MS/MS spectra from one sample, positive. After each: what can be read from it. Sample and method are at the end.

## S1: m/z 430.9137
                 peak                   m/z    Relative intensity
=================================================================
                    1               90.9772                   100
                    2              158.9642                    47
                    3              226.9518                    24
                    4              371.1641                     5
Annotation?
Likely salt cluster ion: C6H6O12Na7+. Eluted at 13.3 min.

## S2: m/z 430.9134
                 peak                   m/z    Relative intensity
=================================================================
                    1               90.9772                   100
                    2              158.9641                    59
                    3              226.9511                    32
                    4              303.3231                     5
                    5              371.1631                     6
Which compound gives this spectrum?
Likely salt cluster ion: C6H6O12Na7+. Eluted at 13.2 min.

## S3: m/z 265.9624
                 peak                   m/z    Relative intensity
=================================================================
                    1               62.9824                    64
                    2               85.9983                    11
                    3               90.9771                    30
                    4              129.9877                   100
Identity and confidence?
Reads as inorganic or metal-containing ion. Eluted at 13.5 min.

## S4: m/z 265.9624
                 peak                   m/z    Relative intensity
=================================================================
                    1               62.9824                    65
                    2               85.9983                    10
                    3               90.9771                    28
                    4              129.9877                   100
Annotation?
Reads as inorganic or metal-containing ion. Eluted at 13.3 min.

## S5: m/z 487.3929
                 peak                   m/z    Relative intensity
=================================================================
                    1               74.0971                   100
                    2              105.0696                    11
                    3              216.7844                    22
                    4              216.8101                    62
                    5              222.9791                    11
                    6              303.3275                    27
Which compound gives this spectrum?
By mass alone: 105.0696 C8H9+, 74.0971 C4H12N+. Eluted at 13.6 min.

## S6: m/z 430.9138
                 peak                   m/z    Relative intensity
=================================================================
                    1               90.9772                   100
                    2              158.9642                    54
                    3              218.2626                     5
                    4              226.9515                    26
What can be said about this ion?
Likely salt cluster ion: C6H6O12Na7+. Eluted at 13.5 min.

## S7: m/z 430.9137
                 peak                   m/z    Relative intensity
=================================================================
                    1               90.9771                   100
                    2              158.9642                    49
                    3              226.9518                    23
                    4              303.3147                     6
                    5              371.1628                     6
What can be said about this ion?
Likely salt cluster ion: C6H6O12Na7+. Eluted at 13.1 min.

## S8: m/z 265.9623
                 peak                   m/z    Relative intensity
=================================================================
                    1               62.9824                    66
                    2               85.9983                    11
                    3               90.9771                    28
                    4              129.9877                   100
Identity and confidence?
Reads as inorganic or metal-containing ion. Eluted at 13.0 min.

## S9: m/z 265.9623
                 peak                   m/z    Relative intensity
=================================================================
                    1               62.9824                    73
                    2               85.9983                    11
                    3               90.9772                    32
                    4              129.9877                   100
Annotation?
Reads as inorganic or metal-containing ion. Eluted at 13.2 min.

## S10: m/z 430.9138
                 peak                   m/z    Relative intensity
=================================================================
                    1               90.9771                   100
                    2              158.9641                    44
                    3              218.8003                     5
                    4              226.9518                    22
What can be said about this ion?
Likely salt cluster ion: C6H6O12Na7+. Eluted at 13.4 min.

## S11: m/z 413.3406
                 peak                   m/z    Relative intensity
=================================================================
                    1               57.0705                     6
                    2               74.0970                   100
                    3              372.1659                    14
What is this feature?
By mass alone: 74.0970 C4H12N+, 57.0705 C4H9+. Eluted at 13.5 min.

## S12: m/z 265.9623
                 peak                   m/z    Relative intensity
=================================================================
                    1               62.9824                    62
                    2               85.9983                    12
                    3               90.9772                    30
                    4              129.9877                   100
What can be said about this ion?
Reads as inorganic or metal-containing ion. Eluted at 13.4 min.

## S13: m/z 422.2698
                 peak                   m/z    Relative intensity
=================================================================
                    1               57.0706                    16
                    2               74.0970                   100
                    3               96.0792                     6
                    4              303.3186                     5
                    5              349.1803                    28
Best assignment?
By mass alone: 74.0970 C4H12N+. Ranked ion formulas (unconfirmed): C27H36NO3+, score 0.34. Eluted at 13.1 min.

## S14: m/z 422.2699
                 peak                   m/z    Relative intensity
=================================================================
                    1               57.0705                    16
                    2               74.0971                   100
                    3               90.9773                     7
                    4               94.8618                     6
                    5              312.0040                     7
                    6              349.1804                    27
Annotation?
By mass alone: 74.0971 C4H12N+, 57.0705 C4H9+. Ranked ion formulas (unconfirmed): C27H36NO3+, score 0.35. Eluted at 13.4 min.

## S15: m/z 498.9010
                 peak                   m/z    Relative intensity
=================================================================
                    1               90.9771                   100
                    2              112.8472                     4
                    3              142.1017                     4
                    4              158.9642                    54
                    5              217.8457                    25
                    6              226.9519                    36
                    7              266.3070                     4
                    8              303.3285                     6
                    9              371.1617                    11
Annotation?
Likely salt cluster ion: C7H3O10F6Na6+. Eluted at 13.2 min.

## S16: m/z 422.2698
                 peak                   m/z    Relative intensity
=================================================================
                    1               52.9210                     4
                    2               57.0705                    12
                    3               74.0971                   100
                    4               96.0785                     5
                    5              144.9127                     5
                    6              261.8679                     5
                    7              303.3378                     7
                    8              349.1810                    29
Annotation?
By mass alone: 74.0971 C4H12N+, 57.0705 C4H9+. Ranked ion formulas (unconfirmed): C27H36NO3+, score 0.30. Eluted at 13.3 min.

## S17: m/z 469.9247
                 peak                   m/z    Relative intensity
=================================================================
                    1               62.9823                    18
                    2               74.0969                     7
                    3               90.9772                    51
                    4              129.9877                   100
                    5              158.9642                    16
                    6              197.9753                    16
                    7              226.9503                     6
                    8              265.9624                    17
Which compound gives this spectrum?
Reads as inorganic or metal-containing ion. Eluted at 13.6 min.

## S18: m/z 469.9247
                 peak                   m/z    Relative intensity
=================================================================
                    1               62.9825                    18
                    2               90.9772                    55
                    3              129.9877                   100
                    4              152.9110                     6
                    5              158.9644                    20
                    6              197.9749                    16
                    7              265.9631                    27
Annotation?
Reads as inorganic or metal-containing ion. Eluted at 13.2 min.

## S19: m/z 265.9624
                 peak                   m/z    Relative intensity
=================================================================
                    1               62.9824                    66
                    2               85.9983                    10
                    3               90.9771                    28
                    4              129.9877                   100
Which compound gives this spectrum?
Reads as inorganic or metal-containing ion. Eluted at 13.6 min.

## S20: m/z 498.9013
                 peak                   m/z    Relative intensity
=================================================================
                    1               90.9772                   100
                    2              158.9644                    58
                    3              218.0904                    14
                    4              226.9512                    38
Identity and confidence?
Likely salt cluster ion: C7H3O10F6Na6+. Eluted at 13.5 min.

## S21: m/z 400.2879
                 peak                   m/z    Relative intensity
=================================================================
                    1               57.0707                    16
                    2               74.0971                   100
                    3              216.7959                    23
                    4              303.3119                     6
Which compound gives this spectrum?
By mass alone: 74.0971 C4H12N+. Ranked ion formulas (unconfirmed): C22H42NO3S+, score 0.50. Eluted at 13.0 min.

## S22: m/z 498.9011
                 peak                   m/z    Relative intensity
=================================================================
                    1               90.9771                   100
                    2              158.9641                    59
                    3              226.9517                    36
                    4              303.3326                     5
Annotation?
Likely salt cluster ion: C7H3O10F6Na6+. Eluted at 13.4 min.

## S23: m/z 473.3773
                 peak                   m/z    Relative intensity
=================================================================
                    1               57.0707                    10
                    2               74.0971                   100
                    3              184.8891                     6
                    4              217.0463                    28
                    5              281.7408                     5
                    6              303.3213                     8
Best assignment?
By mass alone: 74.0971 C4H12N+. Ranked ion formulas (unconfirmed): C26H53N2O3S+, score 0.10. Eluted at 13.5 min.

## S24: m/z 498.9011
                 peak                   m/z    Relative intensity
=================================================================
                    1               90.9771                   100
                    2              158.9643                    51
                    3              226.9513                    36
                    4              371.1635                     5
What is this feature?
Likely salt cluster ion: C7H3O10F6Na6+. Eluted at 13.3 min.

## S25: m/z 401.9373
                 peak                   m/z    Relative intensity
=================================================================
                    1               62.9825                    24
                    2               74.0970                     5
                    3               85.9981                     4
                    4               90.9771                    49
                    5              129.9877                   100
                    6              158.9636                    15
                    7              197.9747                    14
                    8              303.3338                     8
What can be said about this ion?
Reads as inorganic or metal-containing ion. Eluted at 13.5 min.

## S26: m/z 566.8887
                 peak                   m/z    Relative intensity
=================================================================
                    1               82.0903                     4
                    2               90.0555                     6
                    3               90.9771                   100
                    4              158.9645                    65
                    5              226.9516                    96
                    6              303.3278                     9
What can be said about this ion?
Reads as inorganic or metal-containing ion. Eluted at 13.5 min.

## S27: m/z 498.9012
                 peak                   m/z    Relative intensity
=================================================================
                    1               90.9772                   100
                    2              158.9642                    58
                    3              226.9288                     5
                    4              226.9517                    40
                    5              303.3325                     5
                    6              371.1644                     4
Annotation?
Likely salt cluster ion: C7H3O10F6Na6+. Eluted at 13.6 min.

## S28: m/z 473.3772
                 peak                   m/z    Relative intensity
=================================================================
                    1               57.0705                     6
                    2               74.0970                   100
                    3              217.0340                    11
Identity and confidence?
By mass alone: 74.0970 C4H12N+. Ranked ion formulas (unconfirmed): C26H53N2O3S+, score 0.14. Eluted at 13.6 min.

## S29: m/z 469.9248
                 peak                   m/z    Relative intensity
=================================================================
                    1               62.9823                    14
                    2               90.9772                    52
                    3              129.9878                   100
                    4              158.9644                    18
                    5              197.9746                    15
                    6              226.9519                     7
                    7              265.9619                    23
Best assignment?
Reads as inorganic or metal-containing ion. Eluted at 13.3 min.

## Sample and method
Source given for the study: environmental samples
Acquired on: Q Exactive HF
Preparation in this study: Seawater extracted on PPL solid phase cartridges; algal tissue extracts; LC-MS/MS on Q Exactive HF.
Setting: kelp forest site 2
Water position: Mid_water
Extract: PPL solid phase extraction
Material: seawater dissolved organic matter
Dataset: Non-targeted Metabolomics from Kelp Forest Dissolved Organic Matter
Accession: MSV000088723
